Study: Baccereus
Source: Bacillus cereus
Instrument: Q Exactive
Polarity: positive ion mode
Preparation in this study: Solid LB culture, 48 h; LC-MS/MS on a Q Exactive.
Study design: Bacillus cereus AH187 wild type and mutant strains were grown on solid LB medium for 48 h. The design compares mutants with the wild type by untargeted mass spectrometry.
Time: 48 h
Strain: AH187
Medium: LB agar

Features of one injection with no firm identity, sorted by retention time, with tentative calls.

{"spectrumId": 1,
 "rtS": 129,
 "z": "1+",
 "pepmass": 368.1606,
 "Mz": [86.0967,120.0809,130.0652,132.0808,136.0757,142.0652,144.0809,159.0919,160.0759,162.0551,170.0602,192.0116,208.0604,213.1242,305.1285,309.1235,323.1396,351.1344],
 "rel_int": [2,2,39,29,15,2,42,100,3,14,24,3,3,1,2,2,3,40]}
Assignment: [M+H]+ of C20H21N3O4; probably Tryptophyltyrosine, NC(Cc1c[nH]c2ccccc12)C(=O)NC(Cc1ccc(O)cc1)C(=O)O or a near isomer. Likely class: Carboxylic acids and derivatives. Estimated probability 0.72.
Peak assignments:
  351.1344: C20H19N2O4+ loss of NH3
  170.0602: C11H8NO+
  162.0551: C9H8NO2+
  159.0919: C10H11N2+
  144.0809: C10H10N+
  136.0757: C8H10NO+
  132.0808: C9H10N+
  130.0652: C9H8N+
Possible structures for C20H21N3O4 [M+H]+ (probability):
  Tryptophyltyrosine, NC(Cc1c[nH]c2ccccc12)C(=O)NC(Cc1ccc(O)cc1)C(=O)O, p=0.72
  YW dipeptide, NC(Cc1ccc(O)cc1)C(=O)NC(Cc1c[nH]c2ccccc12)C(=O)O, p=0.04
  something else, p=0.24

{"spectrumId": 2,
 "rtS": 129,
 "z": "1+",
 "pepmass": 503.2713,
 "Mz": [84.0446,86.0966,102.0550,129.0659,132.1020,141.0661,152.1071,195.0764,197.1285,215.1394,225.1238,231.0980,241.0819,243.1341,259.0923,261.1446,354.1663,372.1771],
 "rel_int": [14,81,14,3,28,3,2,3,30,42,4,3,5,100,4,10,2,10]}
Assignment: [M+H]+ of C22H38N4O9; a weak lead is CC(C)CC(N)C(=O)NC(CCC(=O)O)C(=O)NC(CCC(=O)O)C(=O)NC(CC(C)C)C(=O)O or something close to it. Likely class: Polypeptides. Estimated probability 0.52.
Peak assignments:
  372.1771: C16H26N3O7+
  261.1446: C11H21N2O5+
  243.1341: C11H19N2O4+
  241.0819: C10H13N2O5+
  215.1394: C10H19N2O3+
  197.1285: C10H17N2O2+
  132.1020: C6H14NO2+
  102.0550: C4H8NO2+
  86.0966: C5H12N+
  84.0446: C4H6NO+
Possible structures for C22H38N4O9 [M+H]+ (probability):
  CC(C)CC(N)C(=O)NC(CCC(=O)O)C(=O)NC(CCC(=O)O)C(=O)NC(CC(C)C)C(=O)O, p=0.34
  something else, p=0.66

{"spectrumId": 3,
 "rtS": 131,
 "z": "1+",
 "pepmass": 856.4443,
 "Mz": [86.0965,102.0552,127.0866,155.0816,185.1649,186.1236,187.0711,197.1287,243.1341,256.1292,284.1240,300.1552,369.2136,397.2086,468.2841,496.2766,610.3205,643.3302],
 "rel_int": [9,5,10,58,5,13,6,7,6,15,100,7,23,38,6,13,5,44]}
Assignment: Ion C37H62N9O14+, likely [M+H]+ of C37H61N9O14; structure open. Estimated probability 0.81.
Peak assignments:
  300.1552: C13H22N3O5+
  284.1240: C12H18N3O5+
  256.1292: C11H18N3O4+
  243.1341: C11H19N2O4+
  197.1287: C10H17N2O2+
  187.0711: C7H11N2O4+
  186.1236: C8H16N3O2+
  185.1649: C10H21N2O+
  155.0816: C7H11N2O2+
  127.0866: C6H11N2O+
  102.0552: C4H8NO2+
  86.0965: C5H12N+

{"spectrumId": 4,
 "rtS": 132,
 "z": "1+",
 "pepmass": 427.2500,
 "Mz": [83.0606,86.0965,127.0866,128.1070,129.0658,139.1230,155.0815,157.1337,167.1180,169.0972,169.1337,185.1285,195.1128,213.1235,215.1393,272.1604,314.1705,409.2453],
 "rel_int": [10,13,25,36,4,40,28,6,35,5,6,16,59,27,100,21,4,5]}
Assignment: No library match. No formula scored well. Small ions: 169.1337 C9H17N2O+, 167.1180 C9H15N2O+, 157.1337 C8H17N2O+, 155.0815 C7H11N2O2+, 139.1230 C8H15N2+, 128.1070 C7H14NO+, 127.0866 C6H11N2O+, 86.0965 C5H12N+, 83.0606 C4H7N2+.

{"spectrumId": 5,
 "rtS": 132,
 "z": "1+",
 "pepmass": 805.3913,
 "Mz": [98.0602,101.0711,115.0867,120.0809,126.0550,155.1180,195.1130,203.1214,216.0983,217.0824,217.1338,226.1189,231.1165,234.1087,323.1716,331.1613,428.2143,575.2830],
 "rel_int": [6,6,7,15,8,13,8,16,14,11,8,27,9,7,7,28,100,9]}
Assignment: Ion C37H57N8O10S+, likely [M+H]+ of C37H56N8O10S; structure open. Estimated probability 0.88.
Peak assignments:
  234.1087: C8H16N3O5+
  226.1189: C10H16N3O3+
  217.1338: C13H17N2O+
  216.0983: C8H14N3O4+
  203.1214: C9H19N2OS+
  155.1180: C8H15N2O+
  126.0550: C6H8NO2+
  120.0809: C8H10N+
  115.0867: C5H11N2O+
  101.0711: C4H9N2O+
  98.0602: C5H8NO+

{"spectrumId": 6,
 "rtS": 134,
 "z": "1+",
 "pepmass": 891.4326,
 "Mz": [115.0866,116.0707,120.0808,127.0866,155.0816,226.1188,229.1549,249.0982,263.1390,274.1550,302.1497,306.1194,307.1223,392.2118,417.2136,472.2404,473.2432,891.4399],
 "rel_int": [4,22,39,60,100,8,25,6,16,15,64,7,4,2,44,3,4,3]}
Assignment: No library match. No formula scored well. Small ions: 155.0816 C7H11N2O2+, 127.0866 C6H11N2O+, 120.0808 C8H10N+, 116.0707 C5H10NO2+. Commonly read as 120.0808 (phenylalanine immonium), though other structures fit.

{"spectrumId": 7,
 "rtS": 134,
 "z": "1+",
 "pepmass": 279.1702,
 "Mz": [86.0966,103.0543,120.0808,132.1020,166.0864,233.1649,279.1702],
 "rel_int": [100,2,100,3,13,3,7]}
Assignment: [M+H]+ of C15H22N2O3; a weak lead is H-Leu-Phe-OH, CC(C)CC(N)C(=O)NC(Cc1ccccc1)C(=O)O or something close to it. Likely class: Carboxylic acids and derivatives. Estimated probability 0.53.
Peak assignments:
  279.1702: precursor
  166.0864: C9H12NO2+
  120.0808: C8H10N+
  86.0966: C5H12N+
Possible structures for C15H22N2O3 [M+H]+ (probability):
  H-Leu-Phe-OH, CC(C)CC(N)C(=O)NC(Cc1ccccc1)C(=O)O, p=0.53
  H-Ile-Phe, CCC(C)C(N)C(=O)NC(Cc1ccccc1)C(=O)O, p=0.06
  something else, p=0.41

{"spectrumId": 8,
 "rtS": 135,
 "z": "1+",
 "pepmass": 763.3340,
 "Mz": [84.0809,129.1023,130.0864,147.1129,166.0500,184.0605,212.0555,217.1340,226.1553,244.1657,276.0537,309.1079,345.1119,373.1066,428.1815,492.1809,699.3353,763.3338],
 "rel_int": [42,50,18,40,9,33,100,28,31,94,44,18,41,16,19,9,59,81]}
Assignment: Best ion formula, uncertain: C35H51N6O11S+. Estimated probability 0.67.
Peak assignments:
  763.3338: precursor
  699.3353: C34H47N6O10+ loss of CH4OS
  492.1809: C23H30N3O7S+
  309.1079: C14H17N2O6+
  276.0537: C10H14NO6S+
  244.1657: C11H22N3O3+
  226.1553: C11H20N3O2+
  217.1340: C13H17N2O+
  212.0555: C9H10NO5+
  184.0605: C8H10NO4+
  166.0500: C8H8NO3+
  147.1129: C6H15N2O2+
  130.0864: C6H12NO2+
  129.1023: C6H13N2O+
  84.0809: C5H10N+

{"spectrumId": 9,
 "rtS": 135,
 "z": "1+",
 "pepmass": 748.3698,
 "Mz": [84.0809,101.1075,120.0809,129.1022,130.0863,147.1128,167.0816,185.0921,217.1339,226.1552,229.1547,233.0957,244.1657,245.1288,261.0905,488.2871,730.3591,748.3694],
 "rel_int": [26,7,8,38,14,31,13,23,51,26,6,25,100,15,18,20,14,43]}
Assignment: [M+H]+ of C35H53N7O9S; probably CSCCC(NC(=O)C(N)CCC(=O)O)C(=O)N1CCCC1C(=O)NC(Cc1ccccc1)C(=O)N1CCCC1C(=O)NC(CCCCN)C(=O)O or a near isomer. Likely class: Polypeptides. Estimated probability 0.78.
Peak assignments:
  748.3694: precursor
  730.3591: C35H52N7O8S+ loss of H2O
  245.1288: C14H17N2O2+
  244.1657: C11H22N3O3+
  229.1547: C11H21N2O3+
  226.1552: C11H20N3O2+
  217.1339: C13H17N2O+
  185.0921: C8H13N2O3+
  167.0816: C8H11N2O2+
  147.1128: C6H15N2O2+
  130.0863: C6H12NO2+
  129.1022: C6H13N2O+
  120.0809: C8H10N+
  101.1075: C5H13N2+
  84.0809: C5H10N+
Possible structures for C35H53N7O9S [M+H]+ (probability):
  CSCCC(NC(=O)C(N)CCC(=O)O)C(=O)N1CCCC1C(=O)NC(Cc1ccccc1)C(=O)N1CCCC1C(=O)NC(CCCCN)C(=O)O, p=0.78
  something else, p=0.22

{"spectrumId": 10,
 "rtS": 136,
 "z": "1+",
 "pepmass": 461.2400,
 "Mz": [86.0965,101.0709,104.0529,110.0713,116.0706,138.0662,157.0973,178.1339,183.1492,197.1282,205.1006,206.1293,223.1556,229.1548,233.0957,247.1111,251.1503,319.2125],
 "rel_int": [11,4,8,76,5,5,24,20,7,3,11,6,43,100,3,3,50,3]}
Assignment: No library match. Tentative formulas, best first: C23H33N4O6+, score 0.34. Small ions: 157.0973 C7H13N2O2+, 138.0662 C6H8N3O+, 116.0706 C5H10NO2+, 110.0713 C5H8N3+, 86.0965 C5H12N+. Commonly read as 110.0713 (histidine immonium), though other structures fit.

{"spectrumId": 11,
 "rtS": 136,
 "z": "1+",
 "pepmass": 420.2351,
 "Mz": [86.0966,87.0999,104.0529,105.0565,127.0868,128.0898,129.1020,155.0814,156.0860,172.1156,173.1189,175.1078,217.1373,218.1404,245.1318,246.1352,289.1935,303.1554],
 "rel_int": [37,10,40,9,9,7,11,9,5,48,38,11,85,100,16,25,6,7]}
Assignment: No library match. No formula scored well. Small ions: 155.0814 C7H11N2O2+, 127.0868 C6H11N2O+, 86.0966 C5H12N+. Commonly read as 86.0966 (leucine or isoleucine immonium), though other structures fit.

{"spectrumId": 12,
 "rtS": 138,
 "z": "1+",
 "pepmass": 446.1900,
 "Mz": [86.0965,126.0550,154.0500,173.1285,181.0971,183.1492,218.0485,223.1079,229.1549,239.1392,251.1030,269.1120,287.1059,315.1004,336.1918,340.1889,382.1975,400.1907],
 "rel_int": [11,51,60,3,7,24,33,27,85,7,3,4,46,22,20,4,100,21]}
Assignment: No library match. Tentative formulas, best first: C20H29N3NaO7+, score 0.17. Small ions: 154.0500 C7H8NO3+, 126.0550 C6H8NO2+, 86.0965 C5H12N+.

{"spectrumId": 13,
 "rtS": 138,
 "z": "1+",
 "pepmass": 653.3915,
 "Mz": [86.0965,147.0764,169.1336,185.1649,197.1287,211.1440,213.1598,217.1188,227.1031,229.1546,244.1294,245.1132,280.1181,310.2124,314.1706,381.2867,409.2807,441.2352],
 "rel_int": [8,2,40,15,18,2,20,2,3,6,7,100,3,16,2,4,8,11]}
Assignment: [M+H]+ of C31H52N6O9; a weak lead is CC(C)CC(NC(=O)C(N)C(C)C)C(=O)N1CCCC1C(=O)NC(C(=O)N1CCCC1C(=O)NC(CCC(=O)O)C(=O)O)C(C)C or something close to it. Estimated probability 0.55.
Peak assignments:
  441.2352: C20H33N4O7+
  381.2867: C20H37N4O3+
  310.2124: C16H28N3O3+
  245.1132: C10H17N2O5+
  244.1294: C10H18N3O4+
  229.1546: C11H21N2O3+
  213.1598: C11H21N2O2+
  197.1287: C10H17N2O2+
  185.1649: C10H21N2O+
  169.1336: C9H17N2O+
  86.0965: C5H12N+
Possible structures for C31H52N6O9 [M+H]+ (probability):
  CC(C)CC(NC(=O)C(N)C(C)C)C(=O)N1CCCC1C(=O)NC(C(=O)N1CCCC1C(=O)NC(CCC(=O)O)C(=O)O)C(C)C, p=0.55
  something else, p=0.45

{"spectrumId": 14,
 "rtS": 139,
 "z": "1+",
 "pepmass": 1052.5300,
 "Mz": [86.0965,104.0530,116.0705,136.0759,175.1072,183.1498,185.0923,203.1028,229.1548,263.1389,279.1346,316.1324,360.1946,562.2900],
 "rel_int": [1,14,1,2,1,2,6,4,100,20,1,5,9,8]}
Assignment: [M+H]+ of C52H69N13O11; probably CCC(C)C(NC(=O)C1CCCN1C(=O)C(Cc1cnc[nH]1)NC(=O)C(CCCCNC(=O)C(CCCN=C(N)N)NC(=O)OCc1ccccc1)NC(=O)C(Cc1ccc(O)cc1)NC(=O)c1cccnc1)C(=O)O or a near isomer. Estimated probability 0.77.
Peak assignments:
  263.1389: C14H19N2O3+
  229.1548: C11H21N2O3+
  185.0923: C8H13N2O3+
Possible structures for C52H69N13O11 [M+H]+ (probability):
  CCC(C)C(NC(=O)C1CCCN1C(=O)C(Cc1cnc[nH]1)NC(=O)C(CCCCNC(=O)C(CCCN=C(N)N)NC(=O)OCc1ccccc1)NC(=O)C(Cc1ccc(O)cc1)NC(=O)c1cccnc1)C(=O)O, p=0.77
  something else, p=0.23

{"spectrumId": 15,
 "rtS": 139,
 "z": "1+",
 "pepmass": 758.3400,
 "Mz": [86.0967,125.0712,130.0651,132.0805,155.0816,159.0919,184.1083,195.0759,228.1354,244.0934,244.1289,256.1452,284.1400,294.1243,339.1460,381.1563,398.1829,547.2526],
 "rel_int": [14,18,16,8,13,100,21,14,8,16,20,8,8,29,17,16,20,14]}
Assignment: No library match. No formula scored well. Small ions: 159.0919 C10H11N2+, 155.0816 C7H11N2O2+, 132.0805 C9H10N+, 130.0651 C9H8N+, 125.0712 C6H9N2O+, 86.0967 C5H12N+. Commonly read as 159.0919 (tryptophan immonium), 130.0651 (indole methylene), though other structures fit.

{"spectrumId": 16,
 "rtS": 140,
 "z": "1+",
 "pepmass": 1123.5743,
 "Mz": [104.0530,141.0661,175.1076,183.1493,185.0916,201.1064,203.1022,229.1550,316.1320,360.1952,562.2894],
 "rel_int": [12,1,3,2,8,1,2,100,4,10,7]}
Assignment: Best ion formula, uncertain: C48H87N10O16S2+. Estimated probability 0.72.
Peak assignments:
  229.1550: C11H21N2O3+
  185.0916: C8H13N2O3+
  104.0530: C4H10NS+

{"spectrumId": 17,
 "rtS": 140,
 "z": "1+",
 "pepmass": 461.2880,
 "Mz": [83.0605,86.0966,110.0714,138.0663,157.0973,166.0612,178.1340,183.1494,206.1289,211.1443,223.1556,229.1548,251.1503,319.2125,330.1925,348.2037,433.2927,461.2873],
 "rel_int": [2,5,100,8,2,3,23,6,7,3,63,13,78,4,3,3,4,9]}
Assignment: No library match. Tentative formulas, best first: C23H37N6O4+, score 0.14. Small ions: 138.0663 C6H8N3O+, 110.0714 C5H8N3+, 86.0966 C5H12N+. Commonly read as 110.0714 (histidine immonium), though other structures fit.

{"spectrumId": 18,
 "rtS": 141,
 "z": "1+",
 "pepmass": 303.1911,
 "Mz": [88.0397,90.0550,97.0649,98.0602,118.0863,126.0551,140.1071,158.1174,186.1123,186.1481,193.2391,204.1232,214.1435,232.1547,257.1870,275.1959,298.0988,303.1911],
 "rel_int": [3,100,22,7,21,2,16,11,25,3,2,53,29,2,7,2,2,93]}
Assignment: Ion C14H27N2O5+, likely [M+H]+ of C14H26N2O5; structure open. Likely class: Carboxylic acids and derivatives. Estimated probability 0.86.
Peak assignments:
  303.1911: precursor
  257.1870: C13H25N2O3+ loss of CH2O2
  214.1435: C11H20NO3+ loss of C3H7NO2
  204.1232: C9H18NO4+ loss of C5H9NO
  186.1123: C9H16NO3+
  158.1174: C8H16NO2+
  140.1071: C8H14NO+
  118.0863: C5H12NO2+
  98.0602: C5H8NO+
  97.0649: C6H9O+
  90.0550: C3H8NO2+

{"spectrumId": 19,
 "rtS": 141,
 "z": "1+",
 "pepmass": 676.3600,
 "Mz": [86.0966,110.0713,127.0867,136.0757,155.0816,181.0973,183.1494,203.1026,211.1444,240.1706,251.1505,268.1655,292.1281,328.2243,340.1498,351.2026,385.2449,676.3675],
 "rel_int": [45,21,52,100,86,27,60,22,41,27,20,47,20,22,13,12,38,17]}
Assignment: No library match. No formula scored well. Small ions: 155.0816 C7H11N2O2+, 136.0757 C8H10NO+, 127.0867 C6H11N2O+, 110.0713 C5H8N3+, 86.0966 C5H12N+. Commonly read as 136.0757 (tyrosine immonium), 110.0713 (histidine immonium), 86.0966 (leucine or isoleucine immonium), though other structures fit.

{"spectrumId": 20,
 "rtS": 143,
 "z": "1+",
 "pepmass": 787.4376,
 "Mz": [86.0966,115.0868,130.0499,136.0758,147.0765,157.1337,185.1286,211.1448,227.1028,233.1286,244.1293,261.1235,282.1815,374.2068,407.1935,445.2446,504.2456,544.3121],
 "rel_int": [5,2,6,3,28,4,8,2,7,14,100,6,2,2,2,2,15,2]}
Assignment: Ion C38H59N8O10+, likely [M+H]+ of C38H58N8O10; structure open. Estimated probability 0.73.
Peak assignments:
  504.2456: C24H34N5O7+
  261.1235: C14H17N2O3+
  244.1293: C10H18N3O4+
  233.1286: C13H17N2O2+
  227.1028: C10H15N2O4+
  185.1286: C9H17N2O2+
  157.1337: C8H17N2O+
  147.0765: C5H11N2O3+
  130.0499: C5H8NO3+
  86.0966: C5H12N+

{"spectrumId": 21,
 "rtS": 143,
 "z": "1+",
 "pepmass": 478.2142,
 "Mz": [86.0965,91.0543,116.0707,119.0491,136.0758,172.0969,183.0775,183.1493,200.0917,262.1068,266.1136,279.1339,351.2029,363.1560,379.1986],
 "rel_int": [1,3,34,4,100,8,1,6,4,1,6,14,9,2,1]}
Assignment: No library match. No formula scored well. Small ions: 172.0969 C8H14NO3+, 136.0758 C8H10NO+, 116.0707 C5H10NO2+. Commonly read as 136.0758 (tyrosine immonium), though other structures fit.

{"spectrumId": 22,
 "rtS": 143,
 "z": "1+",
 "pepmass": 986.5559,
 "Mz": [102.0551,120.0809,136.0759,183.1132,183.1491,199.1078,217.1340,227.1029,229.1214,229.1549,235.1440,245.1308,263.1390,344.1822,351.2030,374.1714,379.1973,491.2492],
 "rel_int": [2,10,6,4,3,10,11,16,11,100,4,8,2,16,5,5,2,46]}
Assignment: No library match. No formula scored well. Small ions: 136.0759 C8H10NO+, 120.0809 C8H10N+.

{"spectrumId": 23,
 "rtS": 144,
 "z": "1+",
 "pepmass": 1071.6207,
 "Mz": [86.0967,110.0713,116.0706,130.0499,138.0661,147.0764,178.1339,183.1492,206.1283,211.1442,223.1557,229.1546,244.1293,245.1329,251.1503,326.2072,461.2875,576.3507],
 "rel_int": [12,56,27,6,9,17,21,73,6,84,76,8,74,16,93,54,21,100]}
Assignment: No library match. No formula scored well. Small ions: 147.0764 C5H11N2O3+, 138.0661 C6H8N3O+, 130.0499 C5H8NO3+, 116.0706 C5H10NO2+, 110.0713 C5H8N3+, 86.0967 C5H12N+. Commonly read as 110.0713 (histidine immonium), though other structures fit.

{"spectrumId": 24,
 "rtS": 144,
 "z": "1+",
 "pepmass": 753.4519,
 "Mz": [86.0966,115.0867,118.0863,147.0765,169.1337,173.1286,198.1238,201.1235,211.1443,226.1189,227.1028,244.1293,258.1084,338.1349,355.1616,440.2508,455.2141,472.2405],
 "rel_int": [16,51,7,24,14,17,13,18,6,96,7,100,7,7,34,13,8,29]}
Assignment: Ion C35H61N8O10+, likely [M+H]+ of C35H60N8O10; structure open. Likely class: Polypeptides. This scan alone may not settle the call. Estimated probability 0.89.
Peak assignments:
  472.2405: C20H34N5O8+
  455.2141: C20H31N4O8+
  258.1084: C10H16N3O5+
  244.1293: C10H18N3O4+
  227.1028: C10H15N2O4+
  226.1189: C10H16N3O3+
  211.1443: C11H19N2O2+
  201.1235: C9H17N2O3+
  198.1238: C9H16N3O2+
  173.1286: C8H17N2O2+
  169.1337: C9H17N2O+
  147.0765: C5H11N2O3+
  118.0863: C5H12NO2+
  115.0867: C5H11N2O+
  86.0966: C5H12N+

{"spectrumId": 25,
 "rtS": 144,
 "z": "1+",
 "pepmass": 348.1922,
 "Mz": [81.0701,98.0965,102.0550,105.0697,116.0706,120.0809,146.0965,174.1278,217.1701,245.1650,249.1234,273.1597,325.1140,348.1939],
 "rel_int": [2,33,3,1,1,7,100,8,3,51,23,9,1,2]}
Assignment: Ion C18H26N3O4+, likely [M+H]+ of C18H25N3O4; structure open. Estimated probability 0.75.
Peak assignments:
  348.1939: precursor
  273.1597: C16H21N2O2+ loss of C2H5NO2
  249.1234: C13H17N2O3+ loss of C5H9NO
  245.1650: C15H21N2O+
  174.1278: C12H16N+
  146.0965: C10H12N+
  120.0809: C8H10N+
  98.0965: C6H12N+
